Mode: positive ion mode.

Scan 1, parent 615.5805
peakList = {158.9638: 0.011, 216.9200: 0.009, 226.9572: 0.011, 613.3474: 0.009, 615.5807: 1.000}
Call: The ion is C38H76N2NaO2+. Another ion of the same compound would help confirm this. Retention 12.0 min.

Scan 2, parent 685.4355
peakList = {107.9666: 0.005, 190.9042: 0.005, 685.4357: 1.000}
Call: Reads as siloxane background ion. A better scan would help confirm this. Retention 11.3 min.

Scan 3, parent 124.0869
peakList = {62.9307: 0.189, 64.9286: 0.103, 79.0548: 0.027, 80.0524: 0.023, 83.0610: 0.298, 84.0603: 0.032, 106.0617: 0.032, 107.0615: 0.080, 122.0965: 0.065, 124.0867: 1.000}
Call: The ion is C6H10N3+. A better scan would help confirm this. Retention 12.2 min.

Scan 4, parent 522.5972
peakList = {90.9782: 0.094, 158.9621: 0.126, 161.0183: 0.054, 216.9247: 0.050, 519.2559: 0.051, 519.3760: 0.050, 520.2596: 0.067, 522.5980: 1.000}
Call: Tentative composition C36H76N+. A better scan would help confirm this. Retention 11.8 min.

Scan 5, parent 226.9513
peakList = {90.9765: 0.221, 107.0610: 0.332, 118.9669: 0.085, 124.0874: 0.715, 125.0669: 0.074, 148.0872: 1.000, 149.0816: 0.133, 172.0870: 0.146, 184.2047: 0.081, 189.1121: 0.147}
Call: Reads as inorganic or metal-containing ion. A better scan would help confirm this. Retention 12.2 min.

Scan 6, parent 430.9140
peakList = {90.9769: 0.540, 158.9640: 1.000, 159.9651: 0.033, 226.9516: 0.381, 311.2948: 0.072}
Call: Reads as salt cluster ion (C6H6O12Na7+). Retention 12.2 min.

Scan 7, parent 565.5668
peakList = {281.2934: 0.107, 282.2798: (0.895, "C18H36NO+"), 283.2818: 0.172, 299.3068: (0.208, "C18H39N2O+"), 300.3095: 0.053, 309.3260: (0.197, "C20H41N2+"), 310.3113: (1.000, "C20H40NO+"), 311.3150: 0.234, 327.3382: (0.176, "C20H43N2O+"), 565.5724: (0.087, "precursor")}
Call: [M+H]+ of C36H72N2O2; probably N-[2-(hexadecanoylamino)ethyl]octadecanamide, CCCCCCCCCCCCCCCCCC(=O)NCCNC(=O)CCCCCCCCCCCCCCC or a near isomer. Retention 10.5 min.
Structure candidates for C36H72N2O2 [M+H]+, most likely first: N-[2-(hexadecanoylamino)ethyl]octadecanamide, CCCCCCCCCCCCCCCCCC(=O)NCCNC(=O)CCCCCCCCCCCCCCC: 0.73; none of these: 0.27

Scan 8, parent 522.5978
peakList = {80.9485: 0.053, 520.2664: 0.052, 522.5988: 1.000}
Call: The ion is C36H76N+. A better scan would help confirm this. Retention 11.7 min.

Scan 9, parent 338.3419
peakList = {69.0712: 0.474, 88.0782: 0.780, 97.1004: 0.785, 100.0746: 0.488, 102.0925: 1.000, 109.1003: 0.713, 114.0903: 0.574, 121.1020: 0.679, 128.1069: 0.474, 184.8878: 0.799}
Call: The ion is C22H44NO+. A better scan would help confirm this. Retention 9.8 min.

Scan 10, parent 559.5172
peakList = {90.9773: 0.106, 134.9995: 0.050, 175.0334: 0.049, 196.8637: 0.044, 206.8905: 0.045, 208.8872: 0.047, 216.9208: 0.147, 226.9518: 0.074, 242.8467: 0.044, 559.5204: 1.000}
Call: Reads as inorganic or metal-containing ion. Retention 12.1 min.

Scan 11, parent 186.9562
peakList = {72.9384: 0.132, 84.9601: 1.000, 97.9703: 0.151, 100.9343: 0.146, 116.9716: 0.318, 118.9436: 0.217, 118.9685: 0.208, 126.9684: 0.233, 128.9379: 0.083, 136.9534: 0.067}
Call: Reads as inorganic or metal-containing ion. Retention 12.4 min.

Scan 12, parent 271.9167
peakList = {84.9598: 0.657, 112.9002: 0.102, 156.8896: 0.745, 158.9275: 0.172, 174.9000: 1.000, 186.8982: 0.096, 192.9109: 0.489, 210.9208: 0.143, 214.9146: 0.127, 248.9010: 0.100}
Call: Reads as inorganic or metal-containing ion. Retention 12.4 min.

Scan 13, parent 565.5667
peakList = {281.2953: (0.172, "C18H37N2+"), 282.2794: (1.000, "C18H36NO+"), 283.2826: 0.200, 299.3056: (0.229, "C18H39N2O+"), 309.3268: (0.156, "C20H41N2+"), 310.3110: (0.979, "C20H40NO+"), 311.3141: 0.230, 327.3370: (0.192, "C20H43N2O+"), 328.3405: 0.065, 565.5662: (0.074, "precursor")}
Call: [M+H]+ of C36H72N2O2; probably N-[2-(hexadecanoylamino)ethyl]octadecanamide, CCCCCCCCCCCCCCCCCC(=O)NCCNC(=O)CCCCCCCCCCCCCCC or a near isomer. Likely class: Fatty Acyls. Retention 10.0 min.
Structure candidates for C36H72N2O2 [M+H]+, most likely first: N-[2-(hexadecanoylamino)ethyl]octadecanamide, CCCCCCCCCCCCCCCCCC(=O)NCCNC(=O)CCCCCCCCCCCCCCC: 0.73; none of these: 0.27

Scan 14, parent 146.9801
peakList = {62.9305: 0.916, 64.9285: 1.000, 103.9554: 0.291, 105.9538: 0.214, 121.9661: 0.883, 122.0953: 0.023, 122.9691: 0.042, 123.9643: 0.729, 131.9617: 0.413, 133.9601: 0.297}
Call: Reads as inorganic or metal-containing ion. Retention 12.1 min.

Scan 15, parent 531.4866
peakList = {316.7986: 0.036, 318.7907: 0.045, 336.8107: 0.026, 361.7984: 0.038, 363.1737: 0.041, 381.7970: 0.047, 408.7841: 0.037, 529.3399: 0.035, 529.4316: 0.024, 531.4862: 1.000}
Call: The ion is C32H64N2NaO2+. Another ion of the same compound would help confirm this. Retention 10.7 min.

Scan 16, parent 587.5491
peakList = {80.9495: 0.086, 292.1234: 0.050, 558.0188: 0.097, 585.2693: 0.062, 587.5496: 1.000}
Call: Reads as inorganic or metal-containing ion. A better scan would help confirm this. Retention 10.5 min.

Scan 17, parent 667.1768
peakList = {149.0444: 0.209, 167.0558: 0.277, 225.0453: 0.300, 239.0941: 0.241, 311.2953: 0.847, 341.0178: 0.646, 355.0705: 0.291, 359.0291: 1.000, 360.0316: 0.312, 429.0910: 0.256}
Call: Reads as siloxane background ion. Retention 9.5 min.

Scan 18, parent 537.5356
peakList = {281.2952: (0.156, "C18H37N2+"), 282.2794: (1.000, "C18H36NO+"), 283.2831: 0.202, 299.3058: (0.215, "C18H39N2O+"), 300.3094: 0.037, 537.5361: (0.033, "precursor")}
Call: Tentatively N-[2-(hexadecanoylamino)ethyl]hexadecanamide, CCCCCCCCCCCCCCCC(=O)NCCNC(=O)CCCCCCCCCCCCCCC or a related isomer (C34H68N2O2, [M+H]+). Retention 11.5 min.
Structure candidates for C34H68N2O2 [M+H]+, most likely first: N-[2-(hexadecanoylamino)ethyl]hexadecanamide, CCCCCCCCCCCCCCCC(=O)NCCNC(=O)CCCCCCCCCCCCCCC: 0.68; none of these: 0.32

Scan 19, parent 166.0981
peakList = {93.0592: 0.055, 121.0888: 0.068, 123.0896: 0.055, 124.0867: (1.000, "C6H10N3+ loss of C2H2O"), 125.0893: 0.113, 164.1402: 0.105}
Call: Tentative composition C8H12N3O+. A better scan would help confirm this. Retention 12.1 min.

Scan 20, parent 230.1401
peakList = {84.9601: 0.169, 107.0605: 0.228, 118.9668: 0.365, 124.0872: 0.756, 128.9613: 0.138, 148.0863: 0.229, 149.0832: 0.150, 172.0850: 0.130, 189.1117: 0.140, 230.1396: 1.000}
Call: Tentative composition C12H16N5+. A better scan would help confirm this. Retention 12.3 min.

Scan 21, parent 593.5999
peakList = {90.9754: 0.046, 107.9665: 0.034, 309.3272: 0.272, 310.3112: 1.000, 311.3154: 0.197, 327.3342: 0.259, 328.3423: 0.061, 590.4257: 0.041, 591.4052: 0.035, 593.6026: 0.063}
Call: Formula candidates: C38H77N2O2+ 0.31. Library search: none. Retention 12.0 min.

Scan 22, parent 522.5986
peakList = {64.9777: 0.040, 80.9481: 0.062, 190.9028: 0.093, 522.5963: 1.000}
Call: Tentative composition C36H76N+. A better scan would help confirm this. Retention 9.7 min.

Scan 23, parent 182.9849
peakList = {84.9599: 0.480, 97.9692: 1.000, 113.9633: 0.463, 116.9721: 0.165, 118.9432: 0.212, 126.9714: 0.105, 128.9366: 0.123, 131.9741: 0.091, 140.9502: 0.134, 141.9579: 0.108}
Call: Reads as inorganic or metal-containing ion. Retention 12.4 min.

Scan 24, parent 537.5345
peakList = {281.2945: (0.176, "C18H37N2+"), 282.2795: (1.000, "C18H36NO+"), 283.2823: 0.192, 299.3076: 0.083, 318.7909: 0.090, 336.8054: 0.125, 363.7896: 0.178, 379.7820: 0.055, 426.7987: 0.093, 453.7787: 0.055}
Call: Tentatively N-[2-(hexadecanoylamino)ethyl]hexadecanamide, CCCCCCCCCCCCCCCC(=O)NCCNC(=O)CCCCCCCCCCCCCCC or a related isomer (C34H68N2O2, [M+H]+). Retention 10.6 min.
Structure candidates for C34H68N2O2 [M+H]+, most likely first: N-[2-(hexadecanoylamino)ethyl]hexadecanamide, CCCCCCCCCCCCCCCC(=O)NCCNC(=O)CCCCCCCCCCCCCCC: 0.64; none of these: 0.36

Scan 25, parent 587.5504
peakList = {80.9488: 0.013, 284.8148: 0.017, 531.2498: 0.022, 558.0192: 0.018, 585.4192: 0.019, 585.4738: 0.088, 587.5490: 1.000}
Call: The ion is C36H72N2NaO2+. Another ion of the same compound would help confirm this. Retention 9.9 min.

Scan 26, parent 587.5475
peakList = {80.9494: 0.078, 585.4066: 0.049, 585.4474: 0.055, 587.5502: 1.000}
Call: Reads as inorganic or metal-containing ion. A better scan would help confirm this. Retention 11.4 min.

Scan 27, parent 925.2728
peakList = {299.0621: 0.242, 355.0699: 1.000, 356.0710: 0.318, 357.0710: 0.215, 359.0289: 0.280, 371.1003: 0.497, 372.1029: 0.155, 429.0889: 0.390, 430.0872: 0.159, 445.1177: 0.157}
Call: Reads as siloxane background ion. Retention 10.9 min.

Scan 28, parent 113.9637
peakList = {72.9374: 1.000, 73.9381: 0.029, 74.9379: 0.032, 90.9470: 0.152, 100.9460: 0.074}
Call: Reads as inorganic or metal-containing ion. Retention 12.3 min.

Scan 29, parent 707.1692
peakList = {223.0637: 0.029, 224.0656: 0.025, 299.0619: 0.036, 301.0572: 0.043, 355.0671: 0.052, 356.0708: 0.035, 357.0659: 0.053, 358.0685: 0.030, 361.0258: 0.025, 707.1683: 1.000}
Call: Reads as siloxane background ion. A better scan would help confirm this. Retention 9.5 min.

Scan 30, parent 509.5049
peakList = {226.2170: (0.161, "C14H28NO+"), 253.2648: (0.129, "C16H33N2+"), 254.2482: (1.000, "C16H32NO+"), 255.2511: 0.188, 271.2738: (0.157, "C16H35N2O+"), 281.2970: 0.110, 282.2790: (0.735, "C18H36NO+"), 283.2841: 0.220, 299.3033: 0.126, 310.3111: (0.157, "C20H40NO+")}
Call: Tentatively N-[2-(tetradecanoylamino)ethyl]hexadecanamide, CCCCCCCCCCCCCCCC(=O)NCCNC(=O)CCCCCCCCCCCCC or a related isomer (C32H64N2O2, [M+H]+). Retention 10.7 min.
Structure candidates for C32H64N2O2 [M+H]+, most likely first: N-[2-(tetradecanoylamino)ethyl]hexadecanamide, CCCCCCCCCCCCCCCC(=O)NCCNC(=O)CCCCCCCCCCCCC: 0.50; none of these: 0.50

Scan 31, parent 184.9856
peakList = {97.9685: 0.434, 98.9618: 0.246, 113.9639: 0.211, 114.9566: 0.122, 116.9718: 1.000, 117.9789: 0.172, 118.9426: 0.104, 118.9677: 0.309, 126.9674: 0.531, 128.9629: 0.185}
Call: Reads as inorganic or metal-containing ion. Retention 12.3 min.

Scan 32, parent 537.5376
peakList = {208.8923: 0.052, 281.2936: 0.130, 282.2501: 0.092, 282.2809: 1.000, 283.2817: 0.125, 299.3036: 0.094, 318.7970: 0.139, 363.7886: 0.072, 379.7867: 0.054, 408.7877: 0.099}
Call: Tentative composition C34H69N2O2+. A better scan would help confirm this. Retention 12.1 min.

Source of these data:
Source: Acinonyx jubatus
Acquired on: maXis
Preparation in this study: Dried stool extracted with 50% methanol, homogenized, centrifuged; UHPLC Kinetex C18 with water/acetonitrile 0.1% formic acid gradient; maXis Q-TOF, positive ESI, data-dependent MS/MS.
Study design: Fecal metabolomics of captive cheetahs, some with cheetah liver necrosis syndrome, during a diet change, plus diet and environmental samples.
Material: feces
Health: unhealthy (liver necrosis syndrome or other condition)
Study: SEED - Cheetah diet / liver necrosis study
